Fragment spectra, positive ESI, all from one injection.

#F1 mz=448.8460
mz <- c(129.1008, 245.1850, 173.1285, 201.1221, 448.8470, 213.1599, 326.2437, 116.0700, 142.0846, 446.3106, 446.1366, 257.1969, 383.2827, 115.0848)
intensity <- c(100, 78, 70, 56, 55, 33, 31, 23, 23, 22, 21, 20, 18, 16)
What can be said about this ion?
Fragments with one fitting formula: 116.0700 C5H10NO2+, 115.0848 C5H11N2O+. No formula scored well. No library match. It comes off at 416 s.

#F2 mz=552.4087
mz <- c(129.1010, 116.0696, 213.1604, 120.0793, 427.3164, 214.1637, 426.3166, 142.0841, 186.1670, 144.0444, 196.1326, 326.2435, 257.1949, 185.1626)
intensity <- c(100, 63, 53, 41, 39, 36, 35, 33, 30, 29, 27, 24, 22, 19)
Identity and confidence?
Fragments with one fitting formula: 116.0696 C5H10NO2+. No formula scored well. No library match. It comes off at 417 s.

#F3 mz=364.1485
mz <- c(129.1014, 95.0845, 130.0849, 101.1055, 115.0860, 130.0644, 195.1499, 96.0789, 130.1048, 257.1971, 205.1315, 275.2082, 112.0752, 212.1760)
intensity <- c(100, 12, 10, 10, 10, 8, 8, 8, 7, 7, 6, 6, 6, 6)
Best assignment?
Fragments with one fitting formula: 115.0860 C5H11N2O+, 101.1055 C5H13N2+. Ranked ion formulas (unconfirmed): C17H22N3O6+ (83% of fragment height). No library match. It comes off at 417 s.

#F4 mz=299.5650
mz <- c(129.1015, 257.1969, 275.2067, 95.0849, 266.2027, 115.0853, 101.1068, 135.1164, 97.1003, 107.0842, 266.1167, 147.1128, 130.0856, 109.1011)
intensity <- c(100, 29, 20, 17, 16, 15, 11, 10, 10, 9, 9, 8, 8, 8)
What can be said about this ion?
Fragments with one fitting formula: 97.1003 C7H13+. No formula scored well. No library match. It comes off at 416 s.

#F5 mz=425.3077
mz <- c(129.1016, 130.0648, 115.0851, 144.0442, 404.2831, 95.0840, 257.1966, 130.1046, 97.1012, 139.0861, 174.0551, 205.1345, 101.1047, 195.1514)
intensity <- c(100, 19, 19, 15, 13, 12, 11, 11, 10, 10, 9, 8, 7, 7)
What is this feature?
Fragments with one fitting formula: 115.0851 C5H11N2O+, 97.1012 C7H13+. No formula scored well. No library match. It comes off at 420 s.

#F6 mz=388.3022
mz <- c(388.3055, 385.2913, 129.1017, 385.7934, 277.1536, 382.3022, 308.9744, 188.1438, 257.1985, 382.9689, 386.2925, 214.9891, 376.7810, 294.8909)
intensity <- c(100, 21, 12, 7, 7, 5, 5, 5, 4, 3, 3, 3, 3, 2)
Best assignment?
No formula scored well. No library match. It comes off at 419 s.

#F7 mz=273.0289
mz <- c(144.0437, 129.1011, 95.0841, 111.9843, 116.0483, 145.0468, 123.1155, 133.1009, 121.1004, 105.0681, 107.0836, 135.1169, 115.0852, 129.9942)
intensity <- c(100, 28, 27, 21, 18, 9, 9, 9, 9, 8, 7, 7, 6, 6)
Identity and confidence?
Tentatively Indolokine A5, O=C(O)c1csc(C(=O)c2c[nH]c3ccccc23)n1 (C13H8N2O3S, [M+H]+). Class: Indoles and derivatives. A better scan would help confirm this. Confidence 0.64. It comes off at 415 s.
Candidates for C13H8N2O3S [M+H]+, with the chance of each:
  Indolokine A5, O=C(O)c1csc(C(=O)c2c[nH]c3ccccc23)n1, p=64%
  1H-indole-3-carbonyl 1,3-thiazole-4-carboxylate, O=C(OC(=O)c1c[nH]c2ccccc12)c1cscn1, p=3%
  something else, p=33%
Annotated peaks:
  m/z 111.9843 C4H2NOS+ loss of C9H7NO2
  m/z 116.0483 C8H6N+ loss of C5H3NO3S
  m/z 129.9942 C4H4NO2S+ loss of C9H5NO
  m/z 144.0437 C9H6NO+ loss of C4H3NO2S

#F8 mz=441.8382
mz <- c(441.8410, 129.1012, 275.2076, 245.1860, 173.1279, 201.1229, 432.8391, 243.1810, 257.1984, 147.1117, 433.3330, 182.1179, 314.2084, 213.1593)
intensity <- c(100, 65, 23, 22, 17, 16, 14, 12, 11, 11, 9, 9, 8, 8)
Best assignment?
No formula scored well. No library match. It comes off at 415 s.

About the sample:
Organism or sample type: Photorhabdus or Xenorhabdus
Instrument: impact
Preparation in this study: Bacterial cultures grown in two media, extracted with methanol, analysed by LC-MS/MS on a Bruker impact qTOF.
Method: Bruker impact qTOF LC-MS/MS
Material: bacterial culture extract
Extract: methanol
Study: PhotoXeno Thai screen
